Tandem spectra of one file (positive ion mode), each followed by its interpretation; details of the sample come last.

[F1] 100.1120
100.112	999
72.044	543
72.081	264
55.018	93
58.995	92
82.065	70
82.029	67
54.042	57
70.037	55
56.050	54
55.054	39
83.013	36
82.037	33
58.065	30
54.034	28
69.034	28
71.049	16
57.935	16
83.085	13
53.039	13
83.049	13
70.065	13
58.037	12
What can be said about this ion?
C6H14N+; most likely C6H13N as [M+H]+. No structure assigned. Elutes at 2.4 min.

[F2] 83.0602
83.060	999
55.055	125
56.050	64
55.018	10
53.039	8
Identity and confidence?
C4H7N2+; most likely C4H6N2 as [M+H]+. No structure assigned. Elutes at 2.5 min.

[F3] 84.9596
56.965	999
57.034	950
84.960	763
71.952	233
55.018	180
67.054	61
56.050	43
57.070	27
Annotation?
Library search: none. Formula: undetermined. Neutral losses: CO to 56.965. Elutes at 2.5 min.

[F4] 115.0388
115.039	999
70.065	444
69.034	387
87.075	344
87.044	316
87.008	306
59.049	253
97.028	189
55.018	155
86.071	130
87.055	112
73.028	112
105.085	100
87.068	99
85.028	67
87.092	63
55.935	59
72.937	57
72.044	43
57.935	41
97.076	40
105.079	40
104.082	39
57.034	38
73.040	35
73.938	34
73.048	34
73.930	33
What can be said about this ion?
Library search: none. Formula: undetermined. Neutral losses: H2O to 97.028, CO to 87.044, C2H4 to 87.008, CH2O2 to 69.034. Fragments with one fitting formula: 97.028 C5H5O2+, 87.044 C4H7O2+, 87.008 C3H3O3+, 85.028 C4H5O2+, 73.040 C2H5N2O+, 73.028 C3H5O2+, 69.034 C4H5O+, 59.049 C3H7O+, 57.034 C3H5O+, 55.018 C3H3O+. Elutes at 2.5 min.

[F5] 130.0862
85.084	999
70.065	934 (C4H8N+ loss of C2H4O2)
130.085	422 (precursor)
84.081	361 (C5H10N+ loss of CH2O2)
84.044	185 (C4H6NO+ loss of C2H6O)
71.049	57 (C4H7O+ loss of C2H5NO)
112.011	53
56.050	49 (C3H6N+ loss of C3H6O2)
60.056	35
112.112	23
102.111	21
Annotation?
C6H12NO2+; most likely C6H11NO2 as [M+H]+. No structure assigned. (p = 0.71). Elutes at 2.5 min.

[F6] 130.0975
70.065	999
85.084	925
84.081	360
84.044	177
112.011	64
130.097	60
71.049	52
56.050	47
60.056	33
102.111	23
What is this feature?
The ion is C5H12N3O+. Elutes at 2.5 min.

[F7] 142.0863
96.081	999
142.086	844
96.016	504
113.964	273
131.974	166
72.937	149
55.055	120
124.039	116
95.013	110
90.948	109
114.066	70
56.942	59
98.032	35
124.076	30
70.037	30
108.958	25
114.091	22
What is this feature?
The ion is C7H12NO2+. Elutes at 2.5 min.

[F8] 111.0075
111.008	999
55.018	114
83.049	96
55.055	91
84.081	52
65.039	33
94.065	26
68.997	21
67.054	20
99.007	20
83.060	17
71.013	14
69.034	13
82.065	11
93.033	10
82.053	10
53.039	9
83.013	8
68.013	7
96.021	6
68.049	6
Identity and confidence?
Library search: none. Formula: undetermined. Neutral losses: C2H2O to 68.997. Fragments with one fitting formula: 83.013 C4H3O2+, 71.013 C3H3O2+, 55.018 C3H3O+. Elutes at 2.5 min.

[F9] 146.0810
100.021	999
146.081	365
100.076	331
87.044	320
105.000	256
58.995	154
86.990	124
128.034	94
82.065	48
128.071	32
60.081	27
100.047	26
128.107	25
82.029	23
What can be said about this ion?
Best ion formula, uncertain: C6H12NO3+. Elutes at 2.5 min.

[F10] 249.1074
120.065	999 (C4H10NO3+ from *NC(C(=O)O)C(C)O)
102.055	271 (C4H8NO2+ from *CCC(N)C(=O)O)
74.060	254 (C3H8NO+ loss of C6H9NO5)
231.097	201 (C9H15N2O5+ loss of H2O)
249.108	164 (precursor)
84.044	151 (C4H6NO+ loss of C5H11NO5)
130.050	135 (C5H8NO3+ from *C(=O)CCC(N)C(=O)O)
186.076	110 (C8H12NO4+ loss of CH5NO2)
232.081	91 (C9H14NO6+ loss of NH3)
132.958	50
185.093	41 (C8H13N2O3+ loss of CH2O2 + H2O)
56.050	41 (C3H6N+ loss of C6H11NO6)
161.028	23
Best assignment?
Likely gamma-glutamylthreonine, CC(O)C(NC(=O)CCC(N)C(=O)O)C(=O)O (C9H16N2O6, [M+H]+). Class: Carboxylic acids and derivatives. (p = 0.76). Elutes at 2.5 min.
Possible structures for C9H16N2O6 [M+H]+ (probability): gamma-glutamylthreonine, CC(O)C(NC(=O)CCC(N)C(=O)O)C(=O)O: 76% | something else: 24%

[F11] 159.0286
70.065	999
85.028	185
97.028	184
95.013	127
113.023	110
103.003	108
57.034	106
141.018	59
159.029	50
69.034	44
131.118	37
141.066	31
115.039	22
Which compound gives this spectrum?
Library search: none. Formula: undetermined. Neutral losses: CH2O2 to 113.023, CH2O2 + H2O to 95.013, C2H2O3 to 85.028. Fragments with one fitting formula: 141.018 C6H5O4+, 113.023 C5H5O3+, 103.003 C3H3O4+, 97.028 C5H5O2+, 95.013 C5H3O2+, 85.028 C4H5O2+, 57.034 C3H5O+. Elutes at 2.5 min.

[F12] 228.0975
156.077	999 (C6H10N3O2+ loss of C3H4O2)
182.092	788 (C8H12N3O2+ loss of CH2O2)
228.098	740 (precursor)
110.071	732 (C5H8N3+ loss of C4H6O4)
210.088	107 (C9H12N3O3+ loss of H2O)
111.055	22
95.060	21
Best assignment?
Likely 2-(1-carboxyethylamino)-3-(1H-imidazol-5-yl)propanoic acid, CC(NC(Cc1cnc[nH]1)C(=O)O)C(=O)O or a close isomer (C9H13N3O4, [M+H]+). Class: Carboxylic acids and derivatives. (p = 0.81). Elutes at 2.5 min.

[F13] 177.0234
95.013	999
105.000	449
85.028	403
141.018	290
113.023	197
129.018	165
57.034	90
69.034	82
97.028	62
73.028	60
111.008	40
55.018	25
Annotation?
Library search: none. Formula: undetermined. Fragments with one fitting formula: 129.018 C5H5O4+, 113.023 C5H5O3+, 97.028 C5H5O2+, 85.028 C4H5O2+, 73.028 C3H5O2+, 69.034 C4H5O+, 57.034 C3H5O+. Elutes at 2.5 min.

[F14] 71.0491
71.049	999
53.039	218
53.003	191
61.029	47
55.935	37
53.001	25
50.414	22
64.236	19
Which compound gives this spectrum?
The ion is C4H7O+. Elutes at 2.5 min.

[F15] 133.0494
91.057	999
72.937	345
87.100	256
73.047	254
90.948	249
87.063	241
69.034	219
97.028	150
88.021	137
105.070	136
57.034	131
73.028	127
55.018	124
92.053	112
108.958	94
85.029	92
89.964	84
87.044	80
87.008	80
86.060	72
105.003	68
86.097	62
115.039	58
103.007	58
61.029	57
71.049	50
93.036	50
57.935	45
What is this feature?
The ion is C5H9O4+. Some main peaks are unassigned, so the spectrum may be mixed. Elutes at 2.5 min.

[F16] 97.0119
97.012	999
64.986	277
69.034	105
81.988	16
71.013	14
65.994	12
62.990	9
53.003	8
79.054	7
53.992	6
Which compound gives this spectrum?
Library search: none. Formula: undetermined. Neutral losses: CH4O to 64.986. Elutes at 2.5 min.

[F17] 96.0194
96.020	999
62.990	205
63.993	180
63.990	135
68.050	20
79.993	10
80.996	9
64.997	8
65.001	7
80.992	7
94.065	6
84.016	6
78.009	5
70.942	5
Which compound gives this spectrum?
The ion is C2H7O2S+. What was isolated is the M+1 isotope of that ion. Elutes at 2.6 min.

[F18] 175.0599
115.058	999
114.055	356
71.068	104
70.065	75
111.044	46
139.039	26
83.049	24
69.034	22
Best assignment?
Best ion formula, uncertain: C7H11O5+. Some main peaks are unassigned, so the spectrum may be mixed. Elutes at 2.6 min.

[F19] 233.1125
216.087	999 (C9H14NO5+ loss of NH3)
148.060	416 (C5H10NO4+ loss of C4H7NO)
198.076	208 (C9H12NO4+ loss of H2O + NH3)
130.050	172 (C5H8NO3+ loss of C4H9NO2)
233.113	165 (precursor)
170.081	120 (C8H12NO3+ loss of CH5NO2)
86.061	96 (C4H8NO+ loss of C5H9NO4)
102.055	81 (C4H8NO2+ loss of C5H9NO3)
84.045	72
152.071	37
124.075	21
Annotation?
[M+H]+ of C9H16N2O5; best candidate, uncertain: 2-(4-aminobutanoylamino)pentanedioic acid, NCCCC(=O)NC(CCC(=O)O)C(=O)O. Class: Carboxylic acids and derivatives. (p = 0.61). Elutes at 2.6 min.
Possible structures for C9H16N2O5 [M+H]+ (probability): 2-(4-aminobutanoylamino)pentanedioic acid, NCCCC(=O)NC(CCC(=O)O)C(=O)O: 61% | gamma-Glutamyl-GABA, NC(CCC(=O)NCCCC(=O)O)C(=O)O: 4% | something else: 35%

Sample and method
Organism or sample type: Homo sapiens
Sample metadata: method: LC-MS/MS positive, data-dependent MS2 setting IE1; treatment: nonsmokers; material: urine
Data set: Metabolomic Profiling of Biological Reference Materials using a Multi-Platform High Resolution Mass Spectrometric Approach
